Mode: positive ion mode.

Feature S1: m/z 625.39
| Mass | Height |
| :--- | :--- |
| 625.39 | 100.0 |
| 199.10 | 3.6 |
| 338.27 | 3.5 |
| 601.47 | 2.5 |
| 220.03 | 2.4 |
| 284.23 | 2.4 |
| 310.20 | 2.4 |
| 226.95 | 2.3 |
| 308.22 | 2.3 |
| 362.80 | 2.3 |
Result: The ion is C32H58NaO10+. Another ion of the same compound would help confirm this. RT 320 s.

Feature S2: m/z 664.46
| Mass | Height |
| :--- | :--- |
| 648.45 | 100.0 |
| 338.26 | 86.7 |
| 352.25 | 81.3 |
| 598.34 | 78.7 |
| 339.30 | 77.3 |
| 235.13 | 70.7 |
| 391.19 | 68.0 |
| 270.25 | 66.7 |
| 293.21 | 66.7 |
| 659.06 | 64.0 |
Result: Tentative composition C34H66NO11+. Another ion of the same compound would help confirm this. RT 320 s.

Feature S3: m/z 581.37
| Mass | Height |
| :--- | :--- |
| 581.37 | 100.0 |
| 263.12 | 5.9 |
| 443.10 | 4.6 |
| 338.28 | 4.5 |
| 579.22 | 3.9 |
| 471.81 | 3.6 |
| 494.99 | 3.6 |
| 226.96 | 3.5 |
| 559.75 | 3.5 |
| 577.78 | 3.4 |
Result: The ion is C30H54NaO9+. Another ion of the same compound would help confirm this. RT 321 s.

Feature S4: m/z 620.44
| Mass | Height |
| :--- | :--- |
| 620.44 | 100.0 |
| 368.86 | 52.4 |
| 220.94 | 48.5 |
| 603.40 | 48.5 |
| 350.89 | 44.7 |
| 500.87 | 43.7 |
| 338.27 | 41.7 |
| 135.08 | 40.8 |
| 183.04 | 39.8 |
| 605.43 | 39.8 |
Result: Tentative composition C32H62NO10+. This scan alone may not settle the call. RT 322 s.

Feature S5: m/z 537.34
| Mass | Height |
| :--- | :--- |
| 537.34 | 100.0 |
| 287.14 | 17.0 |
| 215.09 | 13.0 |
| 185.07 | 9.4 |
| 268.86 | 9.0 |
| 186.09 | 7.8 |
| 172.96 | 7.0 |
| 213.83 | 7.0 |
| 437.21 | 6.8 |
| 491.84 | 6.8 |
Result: Tentative composition C28H50NaO8+. This scan alone may not settle the call. RT 323 s.

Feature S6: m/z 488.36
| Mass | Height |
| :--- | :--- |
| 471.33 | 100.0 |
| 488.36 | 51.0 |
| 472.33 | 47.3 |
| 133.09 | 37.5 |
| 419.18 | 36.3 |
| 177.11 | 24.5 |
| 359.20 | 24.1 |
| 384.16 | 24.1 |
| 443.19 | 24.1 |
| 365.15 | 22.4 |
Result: The ion is C26H50NO7+. This scan alone may not settle the call. RT 326 s.

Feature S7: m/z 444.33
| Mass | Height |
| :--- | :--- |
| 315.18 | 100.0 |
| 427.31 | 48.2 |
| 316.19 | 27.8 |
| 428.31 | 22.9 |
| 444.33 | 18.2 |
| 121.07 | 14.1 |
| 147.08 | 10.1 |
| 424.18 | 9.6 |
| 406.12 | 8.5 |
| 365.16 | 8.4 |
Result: [M+NH4]+ of C24H42O6; best candidate, uncertain: CC(C)(C)CC(C)(C)c1ccc(OCCOCCOCCOCCOCCO)cc1. This scan alone may not settle the call. Estimated probability 0.66. RT 329 s.
Chance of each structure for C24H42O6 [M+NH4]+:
0.66 CC(C)(C)CC(C)(C)c1ccc(OCCOCCOCCOCCOCCO)cc1
0.04 CCCCCC(C)(C)c1ccc(OCCOCCOCCOCCOCCO)cc1
0.30 something else

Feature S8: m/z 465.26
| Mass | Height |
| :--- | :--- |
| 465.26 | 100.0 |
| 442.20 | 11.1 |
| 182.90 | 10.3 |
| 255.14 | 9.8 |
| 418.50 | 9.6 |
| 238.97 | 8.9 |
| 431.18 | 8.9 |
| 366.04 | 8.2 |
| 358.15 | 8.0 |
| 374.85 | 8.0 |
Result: The ion is C24H42KO6+. Another ion of the same compound would help confirm this. RT 329 s.

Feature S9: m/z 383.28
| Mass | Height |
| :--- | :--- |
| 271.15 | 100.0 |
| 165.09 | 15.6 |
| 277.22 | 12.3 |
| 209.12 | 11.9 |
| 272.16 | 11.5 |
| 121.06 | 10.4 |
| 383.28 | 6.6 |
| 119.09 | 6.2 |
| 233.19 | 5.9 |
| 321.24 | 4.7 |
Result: [M+H]+ of C22H38O5; best candidate, uncertain: Triton X-45(n=4), CC(C)(C)CC(C)(C)c1ccc(OCCOCCOCCOCCO)cc1. Estimated probability 0.65. RT 330 s.
Chance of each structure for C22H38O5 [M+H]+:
0.65 Triton X-45(n=4), CC(C)(C)CC(C)(C)c1ccc(OCCOCCOCCOCCO)cc1
0.04 CCCCCC(C)(C)c1ccc(OCCOCCOCCOCCO)cc1
0.31 something else

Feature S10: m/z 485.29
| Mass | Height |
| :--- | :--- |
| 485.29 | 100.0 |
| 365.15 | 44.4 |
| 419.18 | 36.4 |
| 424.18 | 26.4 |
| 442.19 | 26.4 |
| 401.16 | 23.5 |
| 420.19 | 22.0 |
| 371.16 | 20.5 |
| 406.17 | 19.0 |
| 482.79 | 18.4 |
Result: Tentative composition C22H46O9P+. This scan alone may not settle the call. RT 362 s.

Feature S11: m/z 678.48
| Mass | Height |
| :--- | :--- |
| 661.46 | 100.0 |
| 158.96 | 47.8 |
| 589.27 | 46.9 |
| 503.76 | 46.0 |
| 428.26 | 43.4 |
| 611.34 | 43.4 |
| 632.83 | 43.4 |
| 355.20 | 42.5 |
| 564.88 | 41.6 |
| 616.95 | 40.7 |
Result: Tentative composition C35H68NO11+. This scan alone may not settle the call. RT 370 s.

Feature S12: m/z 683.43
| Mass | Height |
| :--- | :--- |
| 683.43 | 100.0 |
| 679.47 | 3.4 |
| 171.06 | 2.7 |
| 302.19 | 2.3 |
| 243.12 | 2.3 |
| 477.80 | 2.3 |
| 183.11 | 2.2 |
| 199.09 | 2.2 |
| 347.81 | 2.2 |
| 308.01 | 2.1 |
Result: Tentative composition C35H64NaO11+. Another ion of the same compound would help confirm this. RT 371 s.

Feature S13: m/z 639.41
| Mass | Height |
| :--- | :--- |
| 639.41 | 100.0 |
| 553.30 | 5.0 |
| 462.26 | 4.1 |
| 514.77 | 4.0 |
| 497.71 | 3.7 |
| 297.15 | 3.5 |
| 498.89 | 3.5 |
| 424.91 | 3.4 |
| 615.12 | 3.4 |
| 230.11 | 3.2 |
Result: Tentative composition C33H60NaO10+. Another ion of the same compound would help confirm this. RT 372 s.

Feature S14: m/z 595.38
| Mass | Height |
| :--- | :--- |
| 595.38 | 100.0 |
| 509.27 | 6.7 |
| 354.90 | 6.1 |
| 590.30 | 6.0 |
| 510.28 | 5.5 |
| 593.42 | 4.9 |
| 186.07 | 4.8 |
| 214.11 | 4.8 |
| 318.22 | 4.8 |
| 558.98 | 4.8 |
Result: Tentative composition C31H56NaO9+. Another ion of the same compound would help confirm this. RT 372 s.

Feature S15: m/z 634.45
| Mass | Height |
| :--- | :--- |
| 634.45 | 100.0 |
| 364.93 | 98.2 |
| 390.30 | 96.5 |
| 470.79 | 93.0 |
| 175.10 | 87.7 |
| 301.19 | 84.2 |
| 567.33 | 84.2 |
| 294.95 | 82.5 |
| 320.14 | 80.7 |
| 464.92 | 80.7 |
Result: Tentative composition C33H64NO10+. This scan alone may not settle the call. RT 374 s.

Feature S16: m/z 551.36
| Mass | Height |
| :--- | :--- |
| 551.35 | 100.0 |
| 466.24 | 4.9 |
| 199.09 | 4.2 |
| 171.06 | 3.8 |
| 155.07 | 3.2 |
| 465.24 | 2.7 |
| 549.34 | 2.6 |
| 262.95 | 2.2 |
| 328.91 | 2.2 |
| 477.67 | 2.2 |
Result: Tentative composition C29H52NaO8+. RT 376 s.

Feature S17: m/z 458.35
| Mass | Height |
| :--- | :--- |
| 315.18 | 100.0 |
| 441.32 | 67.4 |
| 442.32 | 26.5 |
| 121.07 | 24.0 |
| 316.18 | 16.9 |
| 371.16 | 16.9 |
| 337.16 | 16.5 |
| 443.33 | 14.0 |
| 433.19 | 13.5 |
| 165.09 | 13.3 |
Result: The ion is C25H48NO6+. This scan alone may not settle the call. Estimated probability 0.90. RT 384 s.

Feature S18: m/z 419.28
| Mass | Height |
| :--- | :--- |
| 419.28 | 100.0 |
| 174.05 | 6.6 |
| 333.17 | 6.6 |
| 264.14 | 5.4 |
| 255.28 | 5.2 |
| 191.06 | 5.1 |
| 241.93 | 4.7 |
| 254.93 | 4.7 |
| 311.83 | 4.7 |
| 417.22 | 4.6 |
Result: The ion is C23H40NaO5+. Another ion of the same compound would help confirm this. RT 385 s.

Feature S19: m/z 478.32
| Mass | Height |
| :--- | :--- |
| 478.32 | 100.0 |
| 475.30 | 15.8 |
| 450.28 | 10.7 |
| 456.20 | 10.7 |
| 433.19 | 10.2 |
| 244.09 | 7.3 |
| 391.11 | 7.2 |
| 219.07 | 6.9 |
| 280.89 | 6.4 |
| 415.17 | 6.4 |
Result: Tentative composition C33H40N3+. This scan alone may not settle the call. RT 388 s.

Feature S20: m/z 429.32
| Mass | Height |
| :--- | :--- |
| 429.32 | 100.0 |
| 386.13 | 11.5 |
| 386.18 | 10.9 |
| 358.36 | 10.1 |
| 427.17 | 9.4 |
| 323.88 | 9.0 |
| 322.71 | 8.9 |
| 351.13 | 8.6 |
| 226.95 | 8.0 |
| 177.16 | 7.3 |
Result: Tentative composition C22H46NaO6+. Another ion of the same compound would help confirm this. RT 399 s.

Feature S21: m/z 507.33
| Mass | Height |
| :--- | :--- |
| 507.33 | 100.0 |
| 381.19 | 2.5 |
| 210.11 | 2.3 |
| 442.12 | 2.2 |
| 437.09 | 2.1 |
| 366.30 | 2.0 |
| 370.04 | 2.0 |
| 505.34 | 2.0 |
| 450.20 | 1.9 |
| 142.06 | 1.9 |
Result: Tentative composition C27H48NaO7+. Another ion of the same compound would help confirm this. RT 410 s.

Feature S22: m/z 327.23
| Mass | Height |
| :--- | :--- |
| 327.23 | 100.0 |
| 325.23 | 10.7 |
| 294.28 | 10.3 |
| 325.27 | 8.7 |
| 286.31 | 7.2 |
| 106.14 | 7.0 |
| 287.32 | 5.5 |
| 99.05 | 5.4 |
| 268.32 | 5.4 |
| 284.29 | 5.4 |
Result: The ion is C20H32NaO2+. Another ion of the same compound would help confirm this. RT 485 s.

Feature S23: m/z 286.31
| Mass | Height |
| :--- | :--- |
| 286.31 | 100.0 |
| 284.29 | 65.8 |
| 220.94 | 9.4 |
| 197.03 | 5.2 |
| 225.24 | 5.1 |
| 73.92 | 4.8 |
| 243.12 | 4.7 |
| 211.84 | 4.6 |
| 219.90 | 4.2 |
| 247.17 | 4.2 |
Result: Tentative composition C18H40NO+. This scan alone may not settle the call. RT 530 s.

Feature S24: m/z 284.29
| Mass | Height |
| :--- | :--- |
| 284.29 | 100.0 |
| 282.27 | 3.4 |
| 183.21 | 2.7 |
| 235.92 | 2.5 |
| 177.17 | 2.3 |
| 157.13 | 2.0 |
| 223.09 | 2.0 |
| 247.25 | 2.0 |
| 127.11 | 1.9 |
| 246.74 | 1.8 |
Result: Tentative composition C18H38NO+. This scan alone may not settle the call. RT 531 s.

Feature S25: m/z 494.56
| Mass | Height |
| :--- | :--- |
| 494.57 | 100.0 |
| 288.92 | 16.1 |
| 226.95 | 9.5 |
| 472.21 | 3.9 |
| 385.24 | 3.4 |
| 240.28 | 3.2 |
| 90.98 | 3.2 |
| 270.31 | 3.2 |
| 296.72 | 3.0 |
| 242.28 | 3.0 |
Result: Tentative composition C34H72N+. This scan alone may not settle the call. RT 557 s.

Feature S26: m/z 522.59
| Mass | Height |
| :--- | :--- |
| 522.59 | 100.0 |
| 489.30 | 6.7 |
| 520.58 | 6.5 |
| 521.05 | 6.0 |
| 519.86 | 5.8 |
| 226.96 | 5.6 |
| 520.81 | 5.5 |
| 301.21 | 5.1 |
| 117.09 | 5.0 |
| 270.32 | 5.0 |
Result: Tentative composition C36H76N+. This scan alone may not settle the call. RT 560 s.

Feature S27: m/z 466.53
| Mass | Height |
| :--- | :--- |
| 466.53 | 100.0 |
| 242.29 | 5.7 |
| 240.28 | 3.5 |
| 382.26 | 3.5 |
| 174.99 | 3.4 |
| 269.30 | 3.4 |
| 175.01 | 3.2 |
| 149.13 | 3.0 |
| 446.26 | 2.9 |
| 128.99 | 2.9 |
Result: Tentative composition C32H68N+. This scan alone may not settle the call. RT 584 s.

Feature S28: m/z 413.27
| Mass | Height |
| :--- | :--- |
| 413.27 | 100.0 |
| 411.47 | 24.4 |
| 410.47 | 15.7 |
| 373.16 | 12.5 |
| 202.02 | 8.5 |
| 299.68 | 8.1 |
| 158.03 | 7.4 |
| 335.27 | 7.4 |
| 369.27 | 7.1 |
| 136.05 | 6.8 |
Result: Tentative composition C24H38NaO4+. This scan alone may not settle the call. RT 587 s.

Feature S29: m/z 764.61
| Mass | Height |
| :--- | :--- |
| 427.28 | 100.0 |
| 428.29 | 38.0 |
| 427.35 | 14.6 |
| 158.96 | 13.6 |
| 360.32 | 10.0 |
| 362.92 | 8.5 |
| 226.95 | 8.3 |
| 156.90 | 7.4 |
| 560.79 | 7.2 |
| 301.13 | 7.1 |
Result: Tentative composition C44H84NaO8+. What was isolated is the M+1 isotope of that ion. RT 609 s.

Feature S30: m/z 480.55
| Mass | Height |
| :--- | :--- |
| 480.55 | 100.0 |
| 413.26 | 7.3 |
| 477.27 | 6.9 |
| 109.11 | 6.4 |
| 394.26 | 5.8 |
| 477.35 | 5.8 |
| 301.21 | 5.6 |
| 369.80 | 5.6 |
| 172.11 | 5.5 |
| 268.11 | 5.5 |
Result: Tentative composition C33H70N+. This scan alone may not settle the call. RT 614 s.

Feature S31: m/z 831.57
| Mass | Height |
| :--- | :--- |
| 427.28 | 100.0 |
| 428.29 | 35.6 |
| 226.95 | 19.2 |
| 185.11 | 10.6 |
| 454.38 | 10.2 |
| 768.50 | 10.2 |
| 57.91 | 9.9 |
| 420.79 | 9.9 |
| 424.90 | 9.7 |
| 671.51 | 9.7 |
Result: Tentative composition C50H80NaO8+. Estimated probability 0.59. RT 619 s.

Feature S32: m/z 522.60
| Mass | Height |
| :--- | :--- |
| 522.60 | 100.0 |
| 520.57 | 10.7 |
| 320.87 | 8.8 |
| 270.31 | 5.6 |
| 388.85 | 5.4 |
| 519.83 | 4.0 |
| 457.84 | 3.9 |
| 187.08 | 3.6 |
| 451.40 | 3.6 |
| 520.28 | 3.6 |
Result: Tentative composition C36H76N+. This scan alone may not settle the call. RT 622 s.

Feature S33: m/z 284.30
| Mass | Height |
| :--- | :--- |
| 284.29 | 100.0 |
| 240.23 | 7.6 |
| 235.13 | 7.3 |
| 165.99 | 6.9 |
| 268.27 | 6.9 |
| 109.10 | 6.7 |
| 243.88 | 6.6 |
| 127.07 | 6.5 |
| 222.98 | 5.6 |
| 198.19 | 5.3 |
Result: Tentative composition C18H38NO+. This scan alone may not settle the call. RT 627 s.

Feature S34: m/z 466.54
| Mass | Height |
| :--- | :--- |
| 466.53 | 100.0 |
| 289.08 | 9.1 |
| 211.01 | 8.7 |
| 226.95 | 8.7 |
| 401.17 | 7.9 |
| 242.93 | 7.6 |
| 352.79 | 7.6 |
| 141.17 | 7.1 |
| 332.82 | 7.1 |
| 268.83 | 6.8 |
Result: Tentative composition C32H68N+. This scan alone may not settle the call. RT 634 s.

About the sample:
Species: Cyanobacteria
Instrument: maXis
Preparation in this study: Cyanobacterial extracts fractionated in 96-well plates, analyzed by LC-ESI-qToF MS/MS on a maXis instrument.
Method: LC-ESI-qToF MS/MS, maXis
Dataset: Cyanobacteria
